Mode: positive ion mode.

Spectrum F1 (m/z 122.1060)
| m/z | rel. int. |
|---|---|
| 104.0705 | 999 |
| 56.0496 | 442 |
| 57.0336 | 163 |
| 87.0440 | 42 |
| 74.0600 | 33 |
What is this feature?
Not annotated. Retention 6.2 min.

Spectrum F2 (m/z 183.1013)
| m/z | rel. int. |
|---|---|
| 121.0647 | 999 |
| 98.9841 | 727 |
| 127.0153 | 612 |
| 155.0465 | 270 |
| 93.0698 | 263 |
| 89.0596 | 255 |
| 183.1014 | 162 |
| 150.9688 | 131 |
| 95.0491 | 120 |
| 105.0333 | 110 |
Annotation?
C10H15O3+; most likely C10H14O3 as [M+H]+. No structure assigned. Retention 6.2 min.
Assigned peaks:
m/z 89.0596 C4H9O2+ loss of C6H6O
m/z 93.0698 C7H9+ loss of C3H6O3
m/z 95.0491 C6H7O+ loss of C4H8O2
m/z 105.0333 C7H5O+ loss of C3H10O2
m/z 121.0647 C8H9O+ loss of C2H6O2
m/z 183.1014 C10H15O3+ (precursor)
Structure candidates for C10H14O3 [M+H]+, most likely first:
2-(2-phenoxyethoxy)ethanol, OCCOCCOc1ccccc1 (23%)
none of these (77%)

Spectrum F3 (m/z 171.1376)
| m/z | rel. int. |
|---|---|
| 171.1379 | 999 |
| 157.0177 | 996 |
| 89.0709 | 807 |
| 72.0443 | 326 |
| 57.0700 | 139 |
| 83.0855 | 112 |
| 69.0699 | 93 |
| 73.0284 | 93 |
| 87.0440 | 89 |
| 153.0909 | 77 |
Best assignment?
C10H19O2+; most likely C10H18O2 as [M+H]+. No structure assigned. Retention 6.2 min.

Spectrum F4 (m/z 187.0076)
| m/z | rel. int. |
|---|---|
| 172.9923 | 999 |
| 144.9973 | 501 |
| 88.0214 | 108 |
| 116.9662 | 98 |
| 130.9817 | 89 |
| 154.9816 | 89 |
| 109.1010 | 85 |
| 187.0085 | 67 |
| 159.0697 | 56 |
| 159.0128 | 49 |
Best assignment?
Neutral losses: C2H2O to 144.9973. Retention 6.2 min.

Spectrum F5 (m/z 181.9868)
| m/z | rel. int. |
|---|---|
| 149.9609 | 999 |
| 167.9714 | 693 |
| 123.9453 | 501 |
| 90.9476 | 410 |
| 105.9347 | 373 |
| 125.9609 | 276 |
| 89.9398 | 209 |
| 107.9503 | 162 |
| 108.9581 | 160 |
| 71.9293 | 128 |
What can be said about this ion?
Likely inorganic or metal-containing ion. Retention 6.2 min.

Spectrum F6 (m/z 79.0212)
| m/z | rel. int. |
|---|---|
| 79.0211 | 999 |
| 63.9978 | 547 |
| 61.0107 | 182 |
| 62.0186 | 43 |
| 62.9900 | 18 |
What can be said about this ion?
Best structure, with high confidence: Dimethyl sulfoxide, C[S+](C)[O-] (C2H6OS, [M+H]+). Retention 6.3 min.
Assigned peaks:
m/z 61.0107 C2H5S+ loss of H2O
m/z 79.0211 C2H7OS+ (precursor)
Structure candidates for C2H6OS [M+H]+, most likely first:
Dimethyl sulfoxide, C[S+](C)[O-] (90%)
none of these (10%)

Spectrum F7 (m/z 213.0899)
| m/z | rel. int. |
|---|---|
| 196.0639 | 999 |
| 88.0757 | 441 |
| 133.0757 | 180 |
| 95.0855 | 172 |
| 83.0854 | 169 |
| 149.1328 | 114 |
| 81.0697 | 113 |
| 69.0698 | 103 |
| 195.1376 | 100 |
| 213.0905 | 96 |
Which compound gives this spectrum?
Tentative composition C9H14ClN4+. Retention 6.3 min.
Assigned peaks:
m/z 69.0698 C5H9+
m/z 81.0697 C6H9+
m/z 83.0854 C6H11+
m/z 95.0855 C7H11+
m/z 133.0757 C8H9N2+ loss of CH5ClN2
m/z 196.0639 C9H11ClN3+ loss of NH3
m/z 213.0905 C9H14ClN4+ (precursor)

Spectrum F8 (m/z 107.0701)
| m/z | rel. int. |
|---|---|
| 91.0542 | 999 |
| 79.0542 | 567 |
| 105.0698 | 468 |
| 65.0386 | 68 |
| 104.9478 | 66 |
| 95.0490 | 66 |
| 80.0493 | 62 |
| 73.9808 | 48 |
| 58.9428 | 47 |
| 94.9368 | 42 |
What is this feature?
Tentative composition C4H11O3+. The call may need more than this one scan. Retention 6.3 min.

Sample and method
MS platform: Q Exactive HF
Study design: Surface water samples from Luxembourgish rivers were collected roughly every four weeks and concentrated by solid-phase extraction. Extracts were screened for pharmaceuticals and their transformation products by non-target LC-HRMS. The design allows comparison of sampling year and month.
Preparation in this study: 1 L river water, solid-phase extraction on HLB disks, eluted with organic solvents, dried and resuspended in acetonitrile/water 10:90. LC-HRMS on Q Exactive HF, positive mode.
Setting: river, Luxembourg monitoring
Material: river surface water
Extract: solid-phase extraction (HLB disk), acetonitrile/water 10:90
Method: LC-HRMS Q Exactive HF, positive mode
Data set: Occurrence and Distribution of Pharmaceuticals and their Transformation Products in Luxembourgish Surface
